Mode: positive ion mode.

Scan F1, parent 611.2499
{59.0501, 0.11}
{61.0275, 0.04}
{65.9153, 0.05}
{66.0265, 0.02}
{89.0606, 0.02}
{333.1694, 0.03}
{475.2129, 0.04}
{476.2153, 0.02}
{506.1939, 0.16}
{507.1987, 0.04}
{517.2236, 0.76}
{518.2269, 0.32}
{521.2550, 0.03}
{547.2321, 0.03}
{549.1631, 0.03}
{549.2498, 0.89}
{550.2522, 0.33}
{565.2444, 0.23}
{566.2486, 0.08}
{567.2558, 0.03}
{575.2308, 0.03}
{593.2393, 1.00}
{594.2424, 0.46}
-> Ion formula probably C34H35N4O7+. Retention 610 s.

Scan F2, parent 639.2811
{57.0709, 0.07} [C4H9+]
{71.0865, 0.08} [C5H11+]
{73.0293, 0.14} [C3H5O2+]
{73.0657, 0.06} [C4H9O+]
{80.0552, 0.14}
{85.1020, 0.05} [C6H13+]
{87.0447, 0.13} [C4H7O2+]
{89.0604, 0.52}
{102.0679, 0.13}
{124.0808, 0.08}
{133.0859, 0.30}
{177.1117, 0.07}
{331.2240, 0.12}
{534.2649, 0.06}
{561.2497, 1.00} [C31H35N3O7+•]
{562.2535, 0.42}
{563.2607, 0.04}
{571.2342, 0.11} [C32H33N3O7+•]
{572.2361, 0.05}
{589.2453, 0.23}
{590.2472, 0.09}
{593.2759, 0.12}
{594.2800, 0.06}
{603.2573, 0.10}
{604.2634, 0.05}
{621.2704, 0.62}
{622.2730, 0.30}
{639.2800, 0.23} [precursor]
-> Likely formula C36H38N4O7 ([M+H]+, ion C36H39N4O7+). Retention 639 s.
Chance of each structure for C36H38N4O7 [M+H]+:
  C=Cc1c2[nH]c(c1CO)C=C1NC(=C3c4[nH]c(c(C)c4C(=O)C3C(=O)OC)C=c3[nH]c(c(C=O)c3CC)=C2)C(CCC(=O)OC)C1C, p=19%
  C=Cc1c2[nH]c(c1C)C=C1NC(=C3c4[nH]c(c(CO)c4C(=O)C3C(=O)OC)C=c3[nH]c(c(C=O)c3CC)=C2)C(CCC(=O)OC)C1C, p=12%
  CCC1=C(C=O)c2cc3[nH]c(c(C)c4nc(c5c6[nH]c(cc1n2)c(CC)c6C(=O)C5)C(CCC(=O)OC)C4C)c(C(=O)O)c3C(C)O (in silico), p=4%
  not listed, p=65%

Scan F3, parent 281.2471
{53.0396, 0.19} [C4H5+]
{55.0553, 0.84} [C4H7+]
{55.9354, 0.20}
{56.9433, 0.14}
{57.0709, 0.43} [C4H9+]
{67.0551, 1.00} [C5H7+]
{69.0708, 0.77} [C5H9+]
{71.0864, 0.18} [C5H11+]
{72.9380, 0.24}
{74.9535, 0.37}
{79.0550, 0.51} [C6H7+]
{81.0342, 0.37} [C5H5O+]
{81.0706, 0.86} [C6H9+]
{83.0500, 0.25} [C5H7O+]
{83.0862, 0.28} [C6H11+]
{90.9483, 0.91}
{91.0549, 0.34} [C7H7+]
{93.0704, 0.40} [C7H9+]
{95.0495, 0.20} [C6H7O+]
{95.0861, 0.42} [C7H11+]
{97.0652, 0.17} [C6H9O+]
{105.0702, 0.20} [C8H9+]
{107.0858, 0.20} [C8H11+]
{109.1015, 0.14} [C8H13+]
{118.9427, 0.50}
{119.0860, 0.13} [C9H11+]
{135.9454, 0.25}
{136.9530, 0.26}
-> The ion is C18H33O2+. Retention 634 s.

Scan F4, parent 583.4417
{57.0709, 0.26} [C4H9+]
{59.0501, 0.03}
{69.0708, 0.03}
{71.0864, 0.26} [C5H11+]
{73.0657, 0.07} [C4H9O+]
{85.1019, 0.19} [C6H13+]
{87.0448, 0.07} [C4H7O2+]
{89.0604, 1.00} [C4H9O2+]
{90.0637, 0.04}
{97.1018, 0.03}
{99.1173, 0.03}
{107.0708, 0.02}
{117.0913, 0.06} [C6H13O2+]
{133.0860, 0.33} [C6H13O3+]
{134.0892, 0.02}
{149.1171, 0.03}
{177.1121, 0.05}
-> Likely Polidocanol, CCCCCCCCCCCCOCCOCCOCCOCCOCCOCCOCCOCCOCCO or a close isomer (C30H62O10, [M+H]+). Likely class: Organooxygen compounds. Retention 617 s.
Chance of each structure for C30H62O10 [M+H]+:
  Polidocanol, CCCCCCCCCCCCOCCOCCOCCOCCOCCOCCOCCOCCOCCO, p=87%
  not listed, p=13%

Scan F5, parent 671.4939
{57.0709, 0.18} [C4H9+]
{59.0501, 0.02}
{71.0864, 0.22} [C5H11+]
{73.0657, 0.08} [C4H9O+]
{85.1019, 0.18} [C6H13+]
{87.0448, 0.10} [C4H7O2+]
{89.0604, 1.00} [C4H9O2+]
{90.0636, 0.04}
{97.1019, 0.03}
{99.1173, 0.05} [C7H15+]
{113.1328, 0.03}
{117.0911, 0.09} [C6H13O2+]
{131.0704, 0.03}
{133.0859, 0.46} [C6H13O3+]
{134.0894, 0.02}
{177.1122, 0.08}
-> [M+H]+ of C34H70O12; a weak lead is CCCCCCCCCCCCOCCOCCOCCOCCOCCOCCOCCOCCOCCOCCOCCO or something close to it. Retention 610 s.
Chance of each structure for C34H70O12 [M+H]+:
  CCCCCCCCCCCCOCCOCCOCCOCCOCCOCCOCCOCCOCCOCCOCCO, p=52%
  not listed, p=48%

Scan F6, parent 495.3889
{57.0709, 0.35} [C4H9+]
{69.0708, 0.03}
{71.0864, 0.29} [C5H11+]
{73.0657, 0.07} [C4H9O+]
{85.1018, 0.22} [C6H13+]
{87.0448, 0.03}
{89.0603, 1.00} [C4H9O2+]
{90.0637, 0.04}
{97.1019, 0.03}
{117.0914, 0.03}
{133.0859, 0.21} [C6H13O3+]
-> [M+H]+ of C26H54O8; a weak lead is Dodecylheptaglycol, CCCCCCCCCCCCOCCOCCOCCOCCOCCOCCOCCO or something close to it. Retention 638 s.
Chance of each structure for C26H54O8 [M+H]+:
  Dodecylheptaglycol, CCCCCCCCCCCCOCCOCCOCCOCCOCCOCCOCCO, p=51%
  not listed, p=49%

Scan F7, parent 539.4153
{57.0709, 0.30} [C4H9+]
{69.0707, 0.03}
{71.0864, 0.29} [C5H11+]
{73.0657, 0.08} [C4H9O+]
{85.1019, 0.21} [C6H13+]
{87.0447, 0.05} [C4H7O2+]
{89.0604, 1.00} [C4H9O2+]
{90.0637, 0.03}
{97.1018, 0.03}
{99.1174, 0.03}
{117.0916, 0.05} [C6H13O2+]
{133.0860, 0.26} [C6H13O3+]
{177.1124, 0.03}
-> Likely Octaethylene glycol monododecyl ether, CCCCCCCCCCCCOCCOCCOCCOCCOCCOCCOCCOCCO or a close isomer (C28H58O9, [M+H]+). Retention 623 s.
Chance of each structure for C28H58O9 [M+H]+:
  Octaethylene glycol monododecyl ether, CCCCCCCCCCCCOCCOCCOCCOCCOCCOCCOCCOCCO, p=72%
  not listed, p=28%

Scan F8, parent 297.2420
{53.0032, 0.07} [C3HO+]
{55.0189, 0.13} [C3H3O+]
{55.0553, 0.46} [C4H7+]
{57.0344, 0.09} [C3H5O+]
{57.0709, 0.19} [C4H9+]
{67.0552, 0.86} [C5H7+]
{69.0708, 0.46} [C5H9+]
{71.0864, 1.00} [C5H11+]
{79.0550, 0.45} [C6H7+]
{81.0343, 0.08} [C5H5O+]
{81.0707, 0.89} [C6H9+]
{82.0740, 0.10}
{83.0498, 0.11} [C5H7O+]
{83.0862, 0.23} [C6H11+]
{91.0549, 0.38} [C7H7+]
{93.0705, 0.41} [C7H9+]
{95.0498, 0.06} [C6H7O+]
{95.0861, 0.56} [C7H11+]
{97.0652, 0.08} [C6H9O+]
{99.0809, 0.17} [C6H11O+]
{105.0703, 0.35} [C8H9+]
{107.0860, 0.21} [C8H11+]
{109.1017, 0.19} [C8H13+]
{119.0857, 0.23} [C9H11+]
{121.1014, 0.09} [C9H13+]
{131.0854, 0.09} [C10H11+]
{145.1012, 0.06} [C11H13+]
{147.1165, 0.15}
-> A weak lead: FA 18:2;O, C18H32O3, [M+H]+. Retention 641 s.

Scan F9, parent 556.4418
{57.0709, 0.25} [C4H9+]
{69.0707, 0.02}
{71.0864, 0.26} [C5H11+]
{73.0656, 0.07} [C4H9O+]
{85.1019, 0.20} [C6H13+]
{87.0449, 0.04} [C4H7O2+]
{89.0604, 1.00} [C4H9O2+]
{90.0638, 0.05}
{97.1017, 0.03}
{99.1172, 0.03}
{117.0912, 0.05} [C6H13O2+]
{133.0859, 0.38} [C6H13O3+]
{134.0893, 0.03}
{177.1119, 0.06}
-> Likely Octaethylene glycol monododecyl ether, CCCCCCCCCCCCOCCOCCOCCOCCOCCOCCOCCOCCO or a close isomer (C28H58O9, [M+NH4]+). Retention 634 s.
Chance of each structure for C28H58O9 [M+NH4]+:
  Octaethylene glycol monododecyl ether, CCCCCCCCCCCCOCCOCCOCCOCCOCCOCCOCCOCCO, p=74%
  not listed, p=26%

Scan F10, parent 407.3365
{55.0552, 0.04} [C4H7+]
{57.0709, 0.62} [C4H9+]
{69.0708, 0.10} [C5H9+]
{71.0864, 0.44} [C5H11+]
{73.0657, 0.06} [C4H9O+]
{83.0862, 0.03}
{85.1019, 0.24} [C6H13+]
{87.0447, 0.03}
{87.0811, 0.03}
{89.0604, 1.00}
{90.0637, 0.04}
{93.0706, 0.02}
{105.0701, 0.02}
{107.0706, 0.03}
{107.0860, 0.02}
{131.0854, 0.02}
{133.0861, 0.10}
-> Likely Laureth-5, CCCCCCCCCCCCOCCOCCOCCOCCOCCO or a close isomer (C22H46O6, [M+H]+). Retention 640 s.
Chance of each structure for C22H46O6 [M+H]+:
  Laureth-5, CCCCCCCCCCCCOCCOCCOCCOCCOCCO, p=80%
  not listed, p=20%

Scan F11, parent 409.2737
{55.0552, 0.22} [C4H7+]
{67.0553, 0.40} [C5H7+]
{69.0708, 0.25} [C5H9+]
{79.0550, 0.35} [C6H7+]
{81.0707, 0.62} [C6H9+]
{91.0548, 0.48} [C7H7+]
{93.0705, 0.90} [C7H9+]
{95.0497, 0.53} [C6H7O+]
{95.0861, 0.58} [C7H11+]
{105.0703, 0.98} [C8H9+]
{107.0859, 0.69} [C8H11+]
{109.1016, 0.94} [C8H13+]
{117.0699, 0.24} [C9H9+]
{119.0857, 1.00} [C9H11+]
{121.0652, 0.35} [C8H9O+]
{121.1013, 0.47} [C9H13+]
{131.0857, 0.47} [C10H11+]
{133.1011, 0.68} [C10H13+]
{135.1168, 0.23} [C10H15+]
{142.0773, 0.27}
{143.0856, 0.37} [C11H11+]
{145.1012, 0.66} [C11H13+]
{147.1162, 0.27}
{157.1011, 0.50}
{159.1168, 0.35}
{161.0960, 0.26}
{169.1011, 0.26}
{171.1167, 0.27}
-> Likely formula C27H36O3 ([M+H]+, ion C27H37O3+). Retention 619 s.
Chance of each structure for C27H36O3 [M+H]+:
  Apo-10'-violaxanthal, CC(C=CC=O)=CC=CC=C(C)C=CC=C(C)C=CC12OC1(C)CC(O)CC2(C)C, p=16%
  CC(C=CC=O)=CC=CC=C(C)C=CC=C(C)C1C=C2C(C)(C)CC(O)CC2(C)O1 (in silico), p=7%
  not listed, p=77%

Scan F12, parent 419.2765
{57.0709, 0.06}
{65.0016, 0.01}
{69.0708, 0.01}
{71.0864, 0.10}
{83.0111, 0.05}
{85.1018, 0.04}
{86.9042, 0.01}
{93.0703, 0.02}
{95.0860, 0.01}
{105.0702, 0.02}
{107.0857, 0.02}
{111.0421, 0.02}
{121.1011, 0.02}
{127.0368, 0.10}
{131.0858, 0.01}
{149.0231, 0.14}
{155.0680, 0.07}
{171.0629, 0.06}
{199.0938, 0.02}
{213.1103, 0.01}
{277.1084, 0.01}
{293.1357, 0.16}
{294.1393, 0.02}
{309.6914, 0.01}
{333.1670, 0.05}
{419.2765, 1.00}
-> By mass alone: 131.0858 C10H11+, 107.0857 C8H11+, 105.0702 C8H9+, 95.0860 C7H11+, 93.0703 C7H9+, 85.1018 C6H13+, 71.0864 C5H11+, 69.0708 C5H9+. Retention 632 s.

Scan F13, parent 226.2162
{53.0032, 0.08} [C3HO+]
{53.0396, 0.17} [C4H5+]
{55.0189, 0.09} [C3H3O+]
{55.0553, 0.88} [C4H7+]
{57.0345, 0.28} [C3H5O+]
{57.0709, 0.20} [C4H9+]
{65.0396, 0.08} [C5H5+]
{67.0552, 0.99} [C5H7+]
{69.0708, 0.61} [C5H9+]
{71.0499, 0.05} [C4H7O+]
{71.0864, 0.03}
{79.0550, 0.91} [C6H7+]
{81.0342, 0.04}
{81.0706, 1.00} [C6H9+]
{83.0499, 0.14} [C5H7O+]
{83.0863, 0.12} [C6H11+]
{85.0655, 0.05} [C5H9O+]
{91.0548, 0.56} [C7H7+]
{93.0705, 0.49} [C7H9+]
{95.0496, 0.10} [C6H7O+]
{95.0861, 0.19} [C7H11+]
{97.0652, 0.08} [C6H9O+]
{99.0037, 0.04}
{105.0703, 0.18} [C8H9+]
{107.0860, 0.17} [C8H11+]
{117.0700, 0.07}
{121.1016, 0.03}
{131.0855, 0.07}
-> Ion formula probably C14H28NO+. This spectrum alone may not be enough to confirm it. Retention 613 s.

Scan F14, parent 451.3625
{55.0552, 0.03}
{57.0709, 0.43} [C4H9+]
{69.0707, 0.07} [C5H9+]
{71.0864, 0.36} [C5H11+]
{72.0898, 0.02}
{73.0656, 0.07} [C4H9O+]
{83.0861, 0.02}
{85.1018, 0.22} [C6H13+]
{87.0447, 0.03}
{87.0811, 0.02}
{89.0603, 1.00}
{90.0637, 0.03}
{97.1018, 0.03}
{109.1015, 0.04}
{119.0855, 0.02}
{133.0860, 0.14}
{149.1175, 0.02}
-> [M+H]+ of C24H50O7; a weak lead is Hexaethylene glycol monododecyl ether, CCCCCCCCCCCCOCCOCCOCCOCCOCCOCCO or something close to it. Retention 633 s.
Chance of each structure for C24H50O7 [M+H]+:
  Hexaethylene glycol monododecyl ether, CCCCCCCCCCCCOCCOCCOCCOCCOCCOCCO, p=55%
  not listed, p=45%

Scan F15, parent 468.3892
{57.0709, 0.34} [C4H9+]
{69.0706, 0.04} [C5H9+]
{71.0864, 0.28} [C5H11+]
{73.0656, 0.06} [C4H9O+]
{85.1018, 0.20} [C6H13+]
{87.0446, 0.03}
{89.0603, 1.00}
{90.0636, 0.03}
{97.1017, 0.02}
{99.1175, 0.02}
{133.0859, 0.22}
{149.1171, 0.02}
{177.1119, 0.02}
{349.1462, 0.04}
{367.1556, 0.03}
-> [M+NH4]+ of C24H50O7; a weak lead is Hexaethylene glycol monododecyl ether, CCCCCCCCCCCCOCCOCCOCCOCCOCCOCCO or something close to it. Retention 635 s.
Chance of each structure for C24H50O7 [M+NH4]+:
  Hexaethylene glycol monododecyl ether, CCCCCCCCCCCCOCCOCCOCCOCCOCCOCCO, p=55%
  not listed, p=45%

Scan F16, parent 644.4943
{57.0709, 0.22} [C4H9+]
{59.0501, 0.03}
{69.0707, 0.02}
{71.0865, 0.23} [C5H11+]
{73.0657, 0.08} [C4H9O+]
{85.1019, 0.19} [C6H13+]
{87.0447, 0.08} [C4H7O2+]
{89.0604, 1.00} [C4H9O2+]
{90.0634, 0.03}
{97.1015, 0.04} [C7H13+]
{99.1175, 0.05} [C7H15+]
{111.1173, 0.03}
{113.1330, 0.03}
{117.0915, 0.09} [C6H13O2+]
{131.0706, 0.02}
{133.0859, 0.57} [C6H13O3+]
{134.0896, 0.03}
{149.1172, 0.02}
{169.1952, 0.02}
{177.1120, 0.13}
{318.2404, 0.03}
{349.2345, 0.06}
-> [M+NH4]+ of C32H66O11; a weak lead is CCCCCCCCCCCCOCCOCCOCCOCCOCCOCCOCCOCCOCCOCCO or something close to it. Retention 614 s.
Chance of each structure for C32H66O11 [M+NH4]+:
  CCCCCCCCCCCCOCCOCCOCCOCCOCCOCCOCCOCCOCCOCCO, p=54%
  not listed, p=46%

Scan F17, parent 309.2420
{55.0190, 0.19} [C3H3O+]
{55.0553, 0.69} [C4H7+]
{57.0709, 0.16} [C4H9+]
{67.0552, 1.00} [C5H7+]
{69.0708, 0.45} [C5H9+]
{71.0864, 0.23} [C5H11+]
{79.0550, 0.73} [C6H7+]
{81.0344, 0.20} [C5H5O+]
{81.0706, 0.86} [C6H9+]
{83.0499, 0.13} [C5H7O+]
{83.0864, 0.28} [C6H11+]
{91.0548, 0.42} [C7H7+]
{93.0705, 0.62} [C7H9+]
{94.0738, 0.08}
{95.0499, 0.20} [C6H7O+]
{95.0862, 0.47} [C7H11+]
{97.0651, 0.09} [C6H9O+]
{97.1019, 0.19} [C7H13+]
{105.0702, 0.42} [C8H9+]
{107.0858, 0.34} [C8H11+]
{109.0653, 0.10} [C7H9O+]
{109.1016, 0.17} [C8H13+]
{119.0859, 0.31} [C9H11+]
{121.1014, 0.11} [C9H13+]
{133.1012, 0.11} [C10H13+]
{145.1011, 0.09} [C11H13+]
{147.1170, 0.09} [C11H15+]
{151.1119, 0.10} [C10H15O+]
-> A weak lead: MG 16:2, C19H34O4, [M+H-H2O]+. Retention 625 s.

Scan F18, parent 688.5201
{57.0709, 0.18} [C4H9+]
{69.0707, 0.02}
{71.0864, 0.23} [C5H11+]
{73.0656, 0.08} [C4H9O+]
{83.0863, 0.03}
{85.1019, 0.18} [C6H13+]
{87.0447, 0.08} [C4H7O2+]
{89.0604, 1.00} [C4H9O2+]
{90.0639, 0.03}
{97.1017, 0.05} [C7H13+]
{99.1174, 0.06} [C7H15+]
{111.1171, 0.04}
{113.1327, 0.03}
{117.0913, 0.09} [C6H13O2+]
{131.0703, 0.03}
{133.0859, 0.62} [C6H13O3+]
{134.0890, 0.04}
{169.1950, 0.03}
{177.1118, 0.17}
{221.1386, 0.02}
{257.2477, 0.03}
{349.2346, 0.08}
{361.2322, 0.03}
{363.2886, 0.02}
-> [M+NH4]+ of C34H70O12; a weak lead is CCCCCCCCCCCCOCCOCCOCCOCCOCCOCCOCCOCCOCCOCCOCCO or something close to it. Retention 611 s.
Chance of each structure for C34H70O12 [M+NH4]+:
  CCCCCCCCCCCCOCCOCCOCCOCCOCCOCCOCCOCCOCCOCCOCCO, p=56%
  not listed, p=44%

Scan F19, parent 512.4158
{57.0709, 0.28} [C4H9+]
{69.0708, 0.04}
{71.0864, 0.29} [C5H11+]
{73.0656, 0.07} [C4H9O+]
{85.1019, 0.20} [C6H13+]
{87.0448, 0.04}
{89.0604, 1.00} [C4H9O2+]
{90.0637, 0.03}
{97.1017, 0.03}
{99.1170, 0.03}
{107.0705, 0.02}
{111.1172, 0.02}
{117.0914, 0.04}
{133.0859, 0.34} [C6H13O3+]
{177.1122, 0.04} [C8H17O4+]
-> [M+NH4]+ of C26H54O8; a weak lead is Dodecylheptaglycol, CCCCCCCCCCCCOCCOCCOCCOCCOCCOCCOCCO or something close to it. Likely class: Organooxygen compounds. Retention 629 s.
Chance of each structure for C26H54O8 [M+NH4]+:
  Dodecylheptaglycol, CCCCCCCCCCCCOCCOCCOCCOCCOCCOCCOCCO, p=54%
  not listed, p=46%

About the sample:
Organism: Desmonostoc muscorum
MS platform: Q Exactive Focus
Preparation in this study: SPE fractionation with n-hexane, ethyl acetate and methanol; analysed on a Q Exactive Focus.
Sample: material: cyanobacterial biomass extract; method: Q Exactive Focus; strain: LEGE 12446
Study: Desmonostoc muscorum LEGE 12446
Repository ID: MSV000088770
